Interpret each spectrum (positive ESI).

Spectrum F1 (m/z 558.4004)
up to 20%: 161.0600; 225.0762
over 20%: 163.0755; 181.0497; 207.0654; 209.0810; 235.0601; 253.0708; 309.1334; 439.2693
Tentatively tetrapentyl cyclohexane-1,2,4,5-tetracarboxylate, CCCCCOC(=O)C1CC(C(=O)OCCCCC)C(C(=O)OCCCCC)CC1C(=O)OCCCCC or a related isomer (C30H52O8, [M+NH4]+). Likely class: Carboxylic acids and derivatives. Eluted at 10.6 min.
Peaks: 161.0600 C10H9O2+ | 163.0755 C10H11O2+ | 181.0497 C9H9O4+ | 207.0654 C11H11O4+ | 209.0810 C11H13O4+ | 225.0762 C11H13O5+ | 235.0601 C12H11O5+ | 253.0708 C12H13O6+

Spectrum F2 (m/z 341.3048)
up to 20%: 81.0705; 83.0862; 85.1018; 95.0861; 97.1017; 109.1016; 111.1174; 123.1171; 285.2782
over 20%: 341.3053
Tentatively the lipid MG 18:0 (C21H42O4, [M+H-H2O]+). Eluted at 10.6 min.
Peaks: 81.0705 C6H9+ | 83.0862 C6H11+ | 85.1018 C6H13+ | 95.0861 C7H11+ | 97.1017 C7H13+ | 109.1016 C8H13+ | 111.1174 C8H15+ | 123.1171 C9H15+ | 341.3053 C21H41O3+ precursor

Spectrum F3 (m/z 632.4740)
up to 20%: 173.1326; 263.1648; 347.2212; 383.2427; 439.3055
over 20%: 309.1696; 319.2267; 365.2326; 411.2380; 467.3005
Ion formula probably C34H66NO9+. This spectrum alone may not be enough to confirm it. Some main peaks are unassigned, so the spectrum may be mixed. Eluted at 10.8 min.

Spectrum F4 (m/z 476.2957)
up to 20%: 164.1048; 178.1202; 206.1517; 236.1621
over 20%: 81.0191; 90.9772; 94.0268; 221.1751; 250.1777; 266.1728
Not annotated. Eluted at 10.5 min.

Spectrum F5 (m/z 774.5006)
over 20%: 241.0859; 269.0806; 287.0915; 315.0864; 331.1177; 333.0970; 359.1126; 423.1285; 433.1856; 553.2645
Unassigned. Eluted at 10.6 min.

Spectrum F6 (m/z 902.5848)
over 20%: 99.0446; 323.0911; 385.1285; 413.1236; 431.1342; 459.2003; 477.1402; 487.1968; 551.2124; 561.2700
Unassigned. Eluted at 10.7 min.

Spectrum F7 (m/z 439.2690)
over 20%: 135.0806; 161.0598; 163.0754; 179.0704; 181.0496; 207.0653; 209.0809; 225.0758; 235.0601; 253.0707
Unassigned. Eluted at 10.6 min.

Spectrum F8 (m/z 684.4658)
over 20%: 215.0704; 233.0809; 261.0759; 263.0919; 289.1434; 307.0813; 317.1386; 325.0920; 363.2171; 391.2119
No annotation. Eluted at 10.8 min.

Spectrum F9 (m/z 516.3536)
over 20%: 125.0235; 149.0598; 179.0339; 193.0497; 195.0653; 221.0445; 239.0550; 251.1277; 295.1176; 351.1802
Likely formula C27H46O8 ([M+NH4]+, ion C27H50NO8+). Eluted at 10.5 min.
Peaks: 125.0235 C6H5O3+ | 149.0598 C9H9O2+ | 179.0339 C9H7O4+ | 193.0497 C10H9O4+ | 195.0653 C10H11O4+ | 221.0445 C11H9O5+ | 239.0550 C11H11O6+ | 251.1277 C14H19O4+

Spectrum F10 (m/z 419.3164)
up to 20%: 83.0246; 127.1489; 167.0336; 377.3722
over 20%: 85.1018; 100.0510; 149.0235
Likely formula C26H42O4 ([M+H]+, ion C26H43O4+). Likely class: Benzene and substituted derivatives. Eluted at 10.9 min.
Possible structures for C26H42O4 [M+H]+ (probability): Diisononyl phthalate, CC(C)CCCCCCOC(=O)c1ccccc1C(=O)OCCCCCCC(C)C (0.25) | Bis(3,5,5-trimethylhexyl) phthalate, CC(CCOC(=O)c1ccccc1C(=O)OCCC(C)CC(C)(C)C)CC(C)(C)C (0.08) | Dinonyl phthalate, CCCCCCCCCOC(=O)c1ccccc1C(=O)OCCCCCCCCC (0.06) | bis(4,5-dimethylheptyl) benzene-1,2-dicarboxylate, CCC(C)C(C)CCCOC(=O)c1ccccc1C(=O)OCCCC(C)C(C)CC (0.04) | Octyl decyl phthalate, CCCCCCCCCCOC(=O)c1ccccc1C(=O)OCCCCCCCC (0.04) | not listed (0.53)
Peaks: 85.1018 C6H13+ | 127.1489 C9H19+ | 149.0235 C8H5O3+ | 167.0336 C8H7O4+

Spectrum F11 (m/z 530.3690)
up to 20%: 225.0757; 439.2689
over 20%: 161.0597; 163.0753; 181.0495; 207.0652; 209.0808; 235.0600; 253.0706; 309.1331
Likely formula C28H48O8 ([M+NH4]+, ion C28H52NO8+). Eluted at 10.5 min.
Peaks: 161.0597 C10H9O2+ | 163.0753 C10H11O2+ | 181.0495 C9H9O4+ | 207.0652 C11H11O4+ | 209.0808 C11H13O4+ | 225.0757 C11H13O5+ | 235.0600 C12H11O5+ | 253.0706 C12H13O6+

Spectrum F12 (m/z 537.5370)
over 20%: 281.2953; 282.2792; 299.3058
Likely N-[2-(hexadecanoylamino)ethyl]hexadecanamide, CCCCCCCCCCCCCCCC(=O)NCCNC(=O)CCCCCCCCCCCCCCC or a close isomer (C34H68N2O2, [M+H]+). Likely class: Fatty Acyls. Eluted at 10.8 min.
Possible structures for C34H68N2O2 [M+H]+ (probability): N-[2-(hexadecanoylamino)ethyl]hexadecanamide, CCCCCCCCCCCCCCCC(=O)NCCNC(=O)CCCCCCCCCCCCCCC (0.73) | 2-hexyl-N-[2-(2-hexyldecanoylamino)ethyl]decanamide, CCCCCCCCC(CCCCCC)C(=O)NCCNC(=O)C(CCCCCC)CCCCCCCC (0.04) | not listed (0.23)
Peaks: 281.2953 C18H37N2+ | 282.2792 C18H36NO+ | 299.3058 C18H39N2O+

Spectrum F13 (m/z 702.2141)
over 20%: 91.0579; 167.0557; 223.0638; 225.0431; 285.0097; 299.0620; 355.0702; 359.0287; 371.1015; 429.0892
Likely siloxane background ion. Eluted at 10.9 min.

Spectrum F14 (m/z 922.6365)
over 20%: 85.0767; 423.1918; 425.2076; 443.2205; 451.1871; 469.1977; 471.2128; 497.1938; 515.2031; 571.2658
Not annotated. Eluted at 10.8 min.

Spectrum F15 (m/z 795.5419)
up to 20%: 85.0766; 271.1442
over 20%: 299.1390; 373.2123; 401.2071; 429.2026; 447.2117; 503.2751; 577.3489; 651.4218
Unknown. Eluted at 10.7 min.

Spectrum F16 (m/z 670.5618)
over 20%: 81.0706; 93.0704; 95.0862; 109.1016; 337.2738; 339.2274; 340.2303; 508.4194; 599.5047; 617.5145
Likely formula C39H72O7 ([M+NH4]+, ion C39H76NO7+). Eluted at 10.8 min.
Peaks: 81.0706 C6H9+ | 93.0704 C7H9+ | 95.0862 C7H11+ | 109.1016 C8H13+ | 337.2738 C21H37O3+ | 599.5047 C39H67O4+ | 617.5145 C39H69O5+

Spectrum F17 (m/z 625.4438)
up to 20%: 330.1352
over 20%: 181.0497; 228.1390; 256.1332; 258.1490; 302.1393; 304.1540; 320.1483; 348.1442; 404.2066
Unassigned. Eluted at 10.6 min.

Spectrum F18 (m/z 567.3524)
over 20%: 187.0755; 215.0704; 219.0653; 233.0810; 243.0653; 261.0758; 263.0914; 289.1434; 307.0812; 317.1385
No annotation. Eluted at 10.8 min.

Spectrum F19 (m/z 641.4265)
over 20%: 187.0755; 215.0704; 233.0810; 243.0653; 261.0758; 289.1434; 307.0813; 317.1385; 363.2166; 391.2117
Unassigned. Eluted at 10.8 min.

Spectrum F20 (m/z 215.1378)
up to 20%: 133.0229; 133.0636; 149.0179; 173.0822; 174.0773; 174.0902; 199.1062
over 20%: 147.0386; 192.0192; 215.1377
No annotation. Eluted at 10.7 min.

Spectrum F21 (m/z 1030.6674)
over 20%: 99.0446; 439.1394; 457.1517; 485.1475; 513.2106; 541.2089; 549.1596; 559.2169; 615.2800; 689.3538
Unassigned. Eluted at 10.9 min.

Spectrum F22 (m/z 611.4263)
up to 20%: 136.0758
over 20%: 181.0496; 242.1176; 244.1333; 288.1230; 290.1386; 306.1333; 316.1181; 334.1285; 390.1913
No confident match or formula. Eluted at 10.5 min.

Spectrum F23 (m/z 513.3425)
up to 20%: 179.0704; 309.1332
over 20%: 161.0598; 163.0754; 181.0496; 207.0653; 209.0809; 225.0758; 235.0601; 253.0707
Likely formula C28H48O8 ([M+H]+, ion C28H49O8+). Eluted at 10.6 min.
Peaks: 161.0598 C10H9O2+ | 163.0754 C10H11O2+ | 179.0704 C10H11O3+ | 181.0496 C9H9O4+ | 207.0653 C11H11O4+ | 209.0809 C11H13O4+ | 225.0758 C11H13O5+ | 235.0601 C12H11O5+ | 253.0707 C12H13O6+

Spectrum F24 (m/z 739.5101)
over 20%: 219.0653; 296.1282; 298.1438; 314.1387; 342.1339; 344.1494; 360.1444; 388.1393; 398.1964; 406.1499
Not annotated. Eluted at 10.8 min.

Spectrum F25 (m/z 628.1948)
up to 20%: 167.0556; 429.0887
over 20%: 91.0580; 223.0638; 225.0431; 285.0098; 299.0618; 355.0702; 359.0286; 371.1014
Likely siloxane background ion. Eluted at 10.7 min.

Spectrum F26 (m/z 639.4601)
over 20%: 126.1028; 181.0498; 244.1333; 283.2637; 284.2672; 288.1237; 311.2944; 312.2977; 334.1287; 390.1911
No confident match or formula. Eluted at 10.6 min.

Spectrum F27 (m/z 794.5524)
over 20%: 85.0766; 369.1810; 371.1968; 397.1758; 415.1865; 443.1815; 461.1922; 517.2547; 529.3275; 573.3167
No annotation. Eluted at 10.7 min.

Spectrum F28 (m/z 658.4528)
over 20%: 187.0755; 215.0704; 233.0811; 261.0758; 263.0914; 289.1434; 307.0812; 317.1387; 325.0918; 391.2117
Unassigned. Eluted at 10.9 min.

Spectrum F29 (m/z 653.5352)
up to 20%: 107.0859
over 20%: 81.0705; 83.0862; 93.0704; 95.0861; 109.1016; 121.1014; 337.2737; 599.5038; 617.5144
Ion formula probably C39H73O7+. Eluted at 10.8 min.
Peaks: 81.0705 C6H9+ | 83.0862 C6H11+ | 93.0704 C7H9+ | 95.0861 C7H11+ | 107.0859 C8H11+ | 109.1016 C8H13+ | 121.1014 C9H13+ | 599.5038 C39H67O4+ | 617.5144 C39H69O5+

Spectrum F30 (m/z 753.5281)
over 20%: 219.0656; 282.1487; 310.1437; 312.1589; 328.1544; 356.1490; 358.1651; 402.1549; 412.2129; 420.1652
No confident match or formula. Eluted at 10.8 min.

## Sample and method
Sample origin: Mus musculus
MS platform: Q Exactive
Study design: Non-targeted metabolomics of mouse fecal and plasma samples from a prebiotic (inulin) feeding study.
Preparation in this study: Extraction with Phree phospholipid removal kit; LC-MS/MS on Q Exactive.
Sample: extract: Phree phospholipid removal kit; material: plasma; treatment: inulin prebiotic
Data set: Plasma and Fecal Samples
Tags: metabolomics, plasma
